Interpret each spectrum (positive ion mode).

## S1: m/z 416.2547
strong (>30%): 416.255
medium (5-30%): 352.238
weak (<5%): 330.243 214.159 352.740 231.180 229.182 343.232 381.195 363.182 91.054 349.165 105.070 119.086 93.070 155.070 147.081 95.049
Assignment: Formula candidates: C23H34N3O4+ (69% of fragment height). Mass differences fit CH2O2 + H2O to 352.238. Small ions: 155.070 C8H11O3+, 119.086 C9H11+, 105.070 C8H9+, 95.049 C6H7O+, 93.070 C7H9+, 91.054 C7H7+. Retention 6.9 min.

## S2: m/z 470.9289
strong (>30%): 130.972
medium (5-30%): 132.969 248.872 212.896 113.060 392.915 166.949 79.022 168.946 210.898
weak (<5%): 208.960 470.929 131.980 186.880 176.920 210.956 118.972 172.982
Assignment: Reads as inorganic or metal-containing ion. Estimated probability 0.80. Retention 7.0 min.

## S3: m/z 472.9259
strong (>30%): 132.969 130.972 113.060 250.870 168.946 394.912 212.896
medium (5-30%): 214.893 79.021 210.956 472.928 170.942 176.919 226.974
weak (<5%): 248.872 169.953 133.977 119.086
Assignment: Reads as inorganic or metal-containing ion. Estimated probability 0.80. Retention 7.0 min.

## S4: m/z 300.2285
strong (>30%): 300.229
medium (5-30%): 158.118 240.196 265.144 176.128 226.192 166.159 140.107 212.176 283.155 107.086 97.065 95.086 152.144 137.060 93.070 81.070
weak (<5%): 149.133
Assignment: Small ions: 166.159 C11H20N+, 158.118 C8H16NO2+, 152.144 C10H18N+, 149.133 C11H17+, 140.107 C8H14NO+, 107.086 C8H11+, 97.065 C6H9O+, 95.086 C7H11+, 93.070 C7H9+, 81.070 C6H9+. Retention 7.1 min.

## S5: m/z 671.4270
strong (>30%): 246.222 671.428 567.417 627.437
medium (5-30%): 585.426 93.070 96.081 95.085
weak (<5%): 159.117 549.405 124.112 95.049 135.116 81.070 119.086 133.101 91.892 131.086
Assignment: Formula candidates: C38H59N2O8+ (93% of fragment height). Top candidate: [M+H]+ of C38H58N2O8. Assuming C38H59N2O8+: peaks explained: 627.437 C37H59N2O6+, 585.426 C35H57N2O5+, 567.417 C35H55N2O4+, 549.405 C35H53N2O3+, 246.222 C17H28N+, 159.117 C12H15+, 135.116 C10H15+, 133.101 C10H13+, 124.112 C8H14N+, 119.086 C9H11+, 96.081 C6H10N+, 95.085 C7H11+, 95.049 C6H7O+, 93.070 C7H9+, 81.070 C6H9+. Mass differences fit CO2 to 627.437. Retention 7.3 min.

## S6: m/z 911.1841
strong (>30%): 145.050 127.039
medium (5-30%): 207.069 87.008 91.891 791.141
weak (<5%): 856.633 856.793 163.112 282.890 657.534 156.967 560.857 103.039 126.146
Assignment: Small ions: 145.050 C6H9O4+, 127.039 C6H7O3+, 87.008 C3H3O3+. Retention 7.4 min.

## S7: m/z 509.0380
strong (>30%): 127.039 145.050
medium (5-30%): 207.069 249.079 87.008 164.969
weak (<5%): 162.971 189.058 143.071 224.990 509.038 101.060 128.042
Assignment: Small ions: 145.050 C6H9O4+, 127.039 C6H7O3+, 87.008 C3H3O3+. Retention 7.5 min.

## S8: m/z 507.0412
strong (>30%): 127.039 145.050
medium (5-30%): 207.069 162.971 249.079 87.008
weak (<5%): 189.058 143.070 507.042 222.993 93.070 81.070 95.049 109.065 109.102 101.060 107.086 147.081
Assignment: Small ions: 145.050 C6H9O4+, 127.039 C6H7O3+, 87.008 C3H3O3+. Retention 7.5 min.

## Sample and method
Source given for the study: Ocean Environmental Samples
Mass spectrometer: Q Exactive
Study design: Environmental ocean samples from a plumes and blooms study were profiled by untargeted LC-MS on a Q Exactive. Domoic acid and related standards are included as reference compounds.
Method: Q Exactive LC-MS
Data set: 220420 PlumesBlooms EnvMetabOrbi
Keywords: Ocean
Repository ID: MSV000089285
